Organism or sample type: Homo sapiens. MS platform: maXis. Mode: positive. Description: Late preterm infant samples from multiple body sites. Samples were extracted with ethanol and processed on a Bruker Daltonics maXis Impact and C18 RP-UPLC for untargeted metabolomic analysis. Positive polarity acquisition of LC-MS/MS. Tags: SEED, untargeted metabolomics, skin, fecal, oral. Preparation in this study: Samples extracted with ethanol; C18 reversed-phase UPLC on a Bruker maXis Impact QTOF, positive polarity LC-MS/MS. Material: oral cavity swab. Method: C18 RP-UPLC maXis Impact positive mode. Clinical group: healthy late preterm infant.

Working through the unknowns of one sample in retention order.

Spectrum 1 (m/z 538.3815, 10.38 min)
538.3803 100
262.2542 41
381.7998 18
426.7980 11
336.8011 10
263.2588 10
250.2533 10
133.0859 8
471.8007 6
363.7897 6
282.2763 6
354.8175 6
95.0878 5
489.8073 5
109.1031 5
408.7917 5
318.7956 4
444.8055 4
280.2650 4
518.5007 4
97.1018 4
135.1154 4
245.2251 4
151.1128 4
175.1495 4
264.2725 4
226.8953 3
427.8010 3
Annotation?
By mass alone: 109.1031 C8H13+, 97.1018 C7H13+, 95.0878 C7H11+.

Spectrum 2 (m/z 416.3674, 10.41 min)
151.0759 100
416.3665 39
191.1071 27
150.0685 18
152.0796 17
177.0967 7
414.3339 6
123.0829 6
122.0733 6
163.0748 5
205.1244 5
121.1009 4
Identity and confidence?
Ranked ion formulas (unconfirmed): C26H46N3O+ (score 0.10, explains 65%).

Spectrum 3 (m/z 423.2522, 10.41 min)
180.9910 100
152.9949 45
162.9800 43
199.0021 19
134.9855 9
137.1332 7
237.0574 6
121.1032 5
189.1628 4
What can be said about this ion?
Likely formula C20H39O7P ([M+H]+, ion C20H40O7P+). This scan alone may not settle the call. (p = 0.83).
Possible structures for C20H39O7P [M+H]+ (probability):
  dibutyl 2-dibutoxyphosphorylbutanedioate, CCCCOC(=O)CC(C(=O)OCCCC)P(=O)(OCCCC)OCCCC: 0.30
  (1,4-dioctoxy-1,4-dioxobutan-2-yl)phosphonic acid, CCCCCCCCOC(=O)CC(C(=O)OCCCCCCCC)P(=O)(O)O: 0.11
  none of these: 0.59

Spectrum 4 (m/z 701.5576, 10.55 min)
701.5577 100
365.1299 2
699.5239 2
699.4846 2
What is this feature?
Ion formula probably C38H78NaO9+. This ion alone may not settle the call.

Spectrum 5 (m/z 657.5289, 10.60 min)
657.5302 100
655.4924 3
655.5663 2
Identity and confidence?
Ion formula probably C36H74NaO8+. This ion alone may not settle the call.

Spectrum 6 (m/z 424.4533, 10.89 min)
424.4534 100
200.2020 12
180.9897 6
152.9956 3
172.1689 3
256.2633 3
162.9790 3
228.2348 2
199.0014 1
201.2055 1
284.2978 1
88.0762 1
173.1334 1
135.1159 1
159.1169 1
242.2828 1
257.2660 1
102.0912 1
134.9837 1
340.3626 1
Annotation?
Likely formula C28H57NO ([M+H]+, ion C28H58NO+). Class: Fatty Acyls. This scan alone may not settle the call. (p = 0.91).
Possible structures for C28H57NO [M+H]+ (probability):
  N-hexadecyldodecanamide, CCCCCCCCCCCCCCCCNC(=O)CCCCCCCCCCC: 0.41
  N-dodecylhexadecanamide, CCCCCCCCCCCCCCCC(=O)NCCCCCCCCCCCC: 0.13
  N-octadecyldecanamide, CCCCCCCCCCCCCCCCCCNC(=O)CCCCCCCCC: 0.07
  N-octylicosanamide, CCCCCCCCCCCCCCCCCCCC(=O)NCCCCCCCC: 0.04
  N-tetradecyltetradecanamide, CCCCCCCCCCCCCCNC(=O)CCCCCCCCCCCCC: 0.03
  none of these: 0.32

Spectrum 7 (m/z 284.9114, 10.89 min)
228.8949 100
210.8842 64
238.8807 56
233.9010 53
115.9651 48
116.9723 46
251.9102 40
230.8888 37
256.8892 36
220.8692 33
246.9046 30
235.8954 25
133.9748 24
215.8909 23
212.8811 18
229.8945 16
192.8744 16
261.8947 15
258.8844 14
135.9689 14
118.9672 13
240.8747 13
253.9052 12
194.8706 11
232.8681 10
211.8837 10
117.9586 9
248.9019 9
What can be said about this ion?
Likely inorganic or metal-containing ion. (p = 0.80)

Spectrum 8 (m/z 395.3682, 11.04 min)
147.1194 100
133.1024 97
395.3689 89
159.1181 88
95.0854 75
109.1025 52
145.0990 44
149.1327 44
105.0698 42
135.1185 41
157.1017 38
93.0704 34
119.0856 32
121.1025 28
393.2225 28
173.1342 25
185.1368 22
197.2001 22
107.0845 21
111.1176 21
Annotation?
Ion formula probably C29H47+. Class: Steroids and steroid derivatives. This scan alone may not settle the call. (p = 0.85).
Possible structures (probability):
  Ikshusterol, CCC(CCC(C)C1CCC2C3C(O)C=C4CC(O)CCC4(C)C3CCC12C)C(C)C as [M+H-2H2O]+: 0.15
  Stigmast-4-ene-3,6-diol, CCC(CCC(C)C1CCC2C3CC(O)C4=CC(O)CCC4(C)C3CCC12C)C(C)C as [M+H-2H2O]+: 0.04
  CCC(CCC(C)C1CCC2C3C=CC4=CC=CCC4(C)C3CCC12C)C(C)C as [M+H]+: 0.03
  none of these: 0.78

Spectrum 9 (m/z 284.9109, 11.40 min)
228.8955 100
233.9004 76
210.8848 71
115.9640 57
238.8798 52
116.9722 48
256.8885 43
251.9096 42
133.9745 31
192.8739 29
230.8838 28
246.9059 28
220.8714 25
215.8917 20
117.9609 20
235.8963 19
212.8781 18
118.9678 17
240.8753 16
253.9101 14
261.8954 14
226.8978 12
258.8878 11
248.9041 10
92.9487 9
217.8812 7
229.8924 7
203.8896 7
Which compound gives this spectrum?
Likely inorganic or metal-containing ion. (p = 0.80)

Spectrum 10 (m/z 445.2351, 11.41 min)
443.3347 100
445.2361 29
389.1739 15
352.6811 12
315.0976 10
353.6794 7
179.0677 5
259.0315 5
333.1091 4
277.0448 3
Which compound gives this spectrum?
Losses from the precursor: C4H8 to 389.1739. Ion formula probably C20H39NaO7P+. Much of the strong signal is not assigned to this ion.

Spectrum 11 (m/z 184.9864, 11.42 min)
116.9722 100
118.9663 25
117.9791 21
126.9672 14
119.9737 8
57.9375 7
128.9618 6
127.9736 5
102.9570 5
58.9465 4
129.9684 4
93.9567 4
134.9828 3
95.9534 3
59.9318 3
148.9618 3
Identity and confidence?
Likely inorganic or metal-containing ion. (p = 0.80)

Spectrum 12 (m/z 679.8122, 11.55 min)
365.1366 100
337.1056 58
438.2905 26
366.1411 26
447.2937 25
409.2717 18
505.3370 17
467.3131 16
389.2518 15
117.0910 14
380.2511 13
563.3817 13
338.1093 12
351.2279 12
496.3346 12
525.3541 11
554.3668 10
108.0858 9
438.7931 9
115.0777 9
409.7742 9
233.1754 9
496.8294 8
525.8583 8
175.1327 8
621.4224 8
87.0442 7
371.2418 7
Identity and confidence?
By mass alone: 115.0777 C6H11O2+, 87.0442 C4H7O2+.

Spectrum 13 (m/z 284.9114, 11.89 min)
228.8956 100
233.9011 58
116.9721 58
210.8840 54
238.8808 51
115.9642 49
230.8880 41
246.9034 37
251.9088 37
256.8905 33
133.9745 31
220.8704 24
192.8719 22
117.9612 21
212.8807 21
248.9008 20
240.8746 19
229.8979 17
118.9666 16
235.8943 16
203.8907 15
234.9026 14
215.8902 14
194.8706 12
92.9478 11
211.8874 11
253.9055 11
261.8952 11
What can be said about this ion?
Likely inorganic or metal-containing ion. (p = 0.80)

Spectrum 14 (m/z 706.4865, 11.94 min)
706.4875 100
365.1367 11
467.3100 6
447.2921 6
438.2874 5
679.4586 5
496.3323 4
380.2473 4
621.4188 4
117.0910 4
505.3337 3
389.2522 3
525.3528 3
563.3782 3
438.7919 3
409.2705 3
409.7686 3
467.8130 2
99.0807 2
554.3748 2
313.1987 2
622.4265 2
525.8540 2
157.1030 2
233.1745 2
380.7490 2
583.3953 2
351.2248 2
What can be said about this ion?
Ranked ion formulas (unconfirmed): C40H69NO7P+ (score 0.16, explains 87%).

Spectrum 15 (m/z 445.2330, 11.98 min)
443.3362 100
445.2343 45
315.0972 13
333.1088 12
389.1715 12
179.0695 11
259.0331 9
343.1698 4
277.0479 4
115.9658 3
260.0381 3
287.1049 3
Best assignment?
Losses from the precursor: C4H8 to 389.1715. Fragments: 333.1088 C12H23NaO7P+, 315.0972 C12H21NaO6P+. Ion formula probably C20H39NaO7P+.

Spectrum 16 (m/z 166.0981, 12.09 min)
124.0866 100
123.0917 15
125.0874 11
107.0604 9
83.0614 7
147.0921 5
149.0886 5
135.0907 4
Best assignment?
Losses from the precursor: C2H2O to 124.0866, HNCO to 123.0917. Peaks explained: 124.0866 C6H10N3+, 123.0917 C7H11N2+. Likely formula C8H11N3O ([M+H]+, ion C8H12N3O+). (p = 0.81).
Possible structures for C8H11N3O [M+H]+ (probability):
  N-(2,4-diaminophenyl)acetamide, CC(=O)Nc1ccc(N)cc1N: 0.06
  CC(=O)Nc1ccc(C)c(N)n1 (in silico): 0.05
  CC(=O)Nc1nc(N)ccc1C (in silico): 0.04
  CC(=O)Nc1cc(C)cc(N)n1 (in silico): 0.04
  none of these: 0.81

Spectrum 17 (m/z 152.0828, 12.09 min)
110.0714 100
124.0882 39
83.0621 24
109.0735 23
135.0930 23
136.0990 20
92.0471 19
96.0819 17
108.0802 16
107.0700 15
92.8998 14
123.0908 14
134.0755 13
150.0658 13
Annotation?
Losses from the precursor: CO to 124.0882, C2H2O to 110.0714. Fragment formulas: 124.0882 C6H10N3+, 110.0714 C5H8N3+. Likely formula C7H9N3O ([M+H]+, ion C7H10N3O+). (p = 0.86).
Possible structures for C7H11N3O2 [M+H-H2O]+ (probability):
  1-Methyl-L-histidine, Cn1cnc(CC(N)C(=O)O)c1: 0.17
  none of these: 0.83

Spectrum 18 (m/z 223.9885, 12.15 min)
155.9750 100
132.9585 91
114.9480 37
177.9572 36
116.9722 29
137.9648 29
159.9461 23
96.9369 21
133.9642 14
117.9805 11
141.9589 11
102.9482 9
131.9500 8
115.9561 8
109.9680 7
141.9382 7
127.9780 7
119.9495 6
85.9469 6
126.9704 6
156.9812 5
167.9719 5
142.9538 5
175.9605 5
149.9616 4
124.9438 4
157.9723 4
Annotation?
Likely inorganic or metal-containing ion. (p = 0.80)

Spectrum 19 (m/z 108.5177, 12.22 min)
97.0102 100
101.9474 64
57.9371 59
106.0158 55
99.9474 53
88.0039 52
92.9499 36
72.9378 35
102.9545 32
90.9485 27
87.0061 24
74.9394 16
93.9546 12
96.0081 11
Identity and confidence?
Likely inorganic or metal-containing ion. This scan alone may not settle the call. (p = 0.78)
